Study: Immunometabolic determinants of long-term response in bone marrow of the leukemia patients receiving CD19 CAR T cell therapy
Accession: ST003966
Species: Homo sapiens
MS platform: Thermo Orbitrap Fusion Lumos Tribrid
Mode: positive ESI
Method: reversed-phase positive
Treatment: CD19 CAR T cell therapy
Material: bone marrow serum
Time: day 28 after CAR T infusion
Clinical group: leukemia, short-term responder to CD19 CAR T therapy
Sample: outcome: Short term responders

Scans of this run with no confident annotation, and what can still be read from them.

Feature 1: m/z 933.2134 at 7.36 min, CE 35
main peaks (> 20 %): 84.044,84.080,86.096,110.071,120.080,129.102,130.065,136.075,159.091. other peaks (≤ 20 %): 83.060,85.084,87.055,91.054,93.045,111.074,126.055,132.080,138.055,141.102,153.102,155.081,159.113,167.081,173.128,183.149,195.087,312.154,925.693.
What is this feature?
Small ions: 173.128 C8H17N2O2+, 167.081 C8H11N2O2+, 159.113 C7H15N2O2+, 159.091 C10H11N2+, 155.081 C7H11N2O2+, 153.102 C8H13N2O+, 141.102 C7H13N2O+, 138.055 C7H8NO2+, 136.075 C8H10NO+, 132.080 C9H10N+, 130.065 C9H8N+, 129.102 C6H13N2O+, 126.055 C6H8NO2+, 120.080 C8H10N+, 110.071 C5H8N3+, 93.045 C5H5N2+, 91.054 C7H7+, 87.055 C3H7N2O+, 86.096 C5H12N+, 84.080 C5H10N+, 84.044 C4H6NO+, 83.060 C4H7N2+.

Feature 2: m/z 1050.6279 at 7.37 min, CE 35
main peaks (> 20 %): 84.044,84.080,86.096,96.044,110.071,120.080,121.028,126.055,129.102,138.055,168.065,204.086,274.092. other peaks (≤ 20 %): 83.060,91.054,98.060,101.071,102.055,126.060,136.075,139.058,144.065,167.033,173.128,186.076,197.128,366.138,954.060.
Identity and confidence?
Small ions: 173.128 C8H17N2O2+, 168.065 C8H10NO3+, 144.065 C6H10NO3+, 138.055 C7H8NO2+, 136.075 C8H10NO+, 129.102 C6H13N2O+, 126.055 C6H8NO2+, 120.080 C8H10N+, 110.071 C5H8N3+, 102.055 C4H8NO2+, 101.071 C4H9N2O+, 98.060 C5H8NO+, 96.044 C5H6NO+, 91.054 C7H7+, 86.096 C5H12N+, 84.080 C5H10N+, 84.044 C4H6NO+, 83.060 C4H7N2+.

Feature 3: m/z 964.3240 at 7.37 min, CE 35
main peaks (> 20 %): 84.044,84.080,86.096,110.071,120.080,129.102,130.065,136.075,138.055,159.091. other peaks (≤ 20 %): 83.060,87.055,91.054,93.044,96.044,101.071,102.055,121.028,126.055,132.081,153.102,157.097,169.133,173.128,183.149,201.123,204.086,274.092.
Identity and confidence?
Small ions: 173.128 C8H17N2O2+, 169.133 C9H17N2O+, 159.091 C10H11N2+, 157.097 C7H13N2O2+, 153.102 C8H13N2O+, 138.055 C7H8NO2+, 136.075 C8H10NO+, 132.081 C9H10N+, 130.065 C9H8N+, 129.102 C6H13N2O+, 126.055 C6H8NO2+, 120.080 C8H10N+, 110.071 C5H8N3+, 102.055 C4H8NO2+, 101.071 C4H9N2O+, 96.044 C5H6NO+, 93.044 C5H5N2+, 91.054 C7H7+, 87.055 C3H7N2O+, 86.096 C5H12N+, 84.080 C5H10N+, 84.044 C4H6NO+, 83.060 C4H7N2+.

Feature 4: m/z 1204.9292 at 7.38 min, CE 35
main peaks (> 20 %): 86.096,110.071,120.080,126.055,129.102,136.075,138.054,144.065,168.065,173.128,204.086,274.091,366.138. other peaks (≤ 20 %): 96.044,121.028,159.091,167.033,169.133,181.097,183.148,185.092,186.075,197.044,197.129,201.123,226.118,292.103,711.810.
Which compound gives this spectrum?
Small ions: 173.128 C8H17N2O2+, 169.133 C9H17N2O+, 168.065 C8H10NO3+, 159.091 C10H11N2+, 144.065 C6H10NO3+, 138.054 C7H8NO2+, 136.075 C8H10NO+, 129.102 C6H13N2O+, 126.055 C6H8NO2+, 120.080 C8H10N+, 110.071 C5H8N3+, 96.044 C5H6NO+, 86.096 C5H12N+.

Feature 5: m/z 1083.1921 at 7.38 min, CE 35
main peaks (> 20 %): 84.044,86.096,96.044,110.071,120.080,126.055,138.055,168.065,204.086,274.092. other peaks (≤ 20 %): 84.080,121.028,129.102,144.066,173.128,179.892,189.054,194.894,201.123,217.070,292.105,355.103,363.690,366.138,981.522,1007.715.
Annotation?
Small ions: 173.128 C8H17N2O2+, 168.065 C8H10NO3+, 144.066 C6H10NO3+, 138.055 C7H8NO2+, 129.102 C6H13N2O+, 126.055 C6H8NO2+, 120.080 C8H10N+, 110.071 C5H8N3+, 96.044 C5H6NO+, 86.096 C5H12N+, 84.080 C5H10N+, 84.044 C4H6NO+.

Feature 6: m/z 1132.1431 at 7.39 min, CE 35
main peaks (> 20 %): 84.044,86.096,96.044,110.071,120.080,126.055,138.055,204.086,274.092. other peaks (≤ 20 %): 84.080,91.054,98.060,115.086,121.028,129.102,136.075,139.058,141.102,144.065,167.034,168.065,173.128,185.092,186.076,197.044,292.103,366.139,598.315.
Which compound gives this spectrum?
Small ions: 173.128 C8H17N2O2+, 168.065 C8H10NO3+, 144.065 C6H10NO3+, 141.102 C7H13N2O+, 138.055 C7H8NO2+, 136.075 C8H10NO+, 129.102 C6H13N2O+, 126.055 C6H8NO2+, 120.080 C8H10N+, 115.086 C5H11N2O+, 110.071 C5H8N3+, 98.060 C5H8NO+, 96.044 C5H6NO+, 91.054 C7H7+, 86.096 C5H12N+, 84.080 C5H10N+, 84.044 C4H6NO+.

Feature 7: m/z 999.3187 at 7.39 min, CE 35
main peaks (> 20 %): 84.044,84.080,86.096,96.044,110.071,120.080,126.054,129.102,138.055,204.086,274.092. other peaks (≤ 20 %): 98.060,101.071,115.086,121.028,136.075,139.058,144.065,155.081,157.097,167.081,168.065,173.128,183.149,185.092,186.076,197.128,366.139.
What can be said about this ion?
Small ions: 173.128 C8H17N2O2+, 168.065 C8H10NO3+, 167.081 C8H11N2O2+, 157.097 C7H13N2O2+, 155.081 C7H11N2O2+, 144.065 C6H10NO3+, 138.055 C7H8NO2+, 136.075 C8H10NO+, 129.102 C6H13N2O+, 126.054 C6H8NO2+, 120.080 C8H10N+, 115.086 C5H11N2O+, 110.071 C5H8N3+, 101.071 C4H9N2O+, 98.060 C5H8NO+, 96.044 C5H6NO+, 86.096 C5H12N+, 84.080 C5H10N+, 84.044 C4H6NO+.

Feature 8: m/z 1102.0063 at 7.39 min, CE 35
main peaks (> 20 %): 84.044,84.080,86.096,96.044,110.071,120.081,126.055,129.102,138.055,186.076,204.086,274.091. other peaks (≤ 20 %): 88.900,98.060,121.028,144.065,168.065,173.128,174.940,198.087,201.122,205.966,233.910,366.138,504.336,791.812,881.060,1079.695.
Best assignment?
Small ions: 173.128 C8H17N2O2+, 168.065 C8H10NO3+, 144.065 C6H10NO3+, 138.055 C7H8NO2+, 129.102 C6H13N2O+, 126.055 C6H8NO2+, 120.081 C8H10N+, 110.071 C5H8N3+, 98.060 C5H8NO+, 96.044 C5H6NO+, 86.096 C5H12N+, 84.080 C5H10N+, 84.044 C4H6NO+.
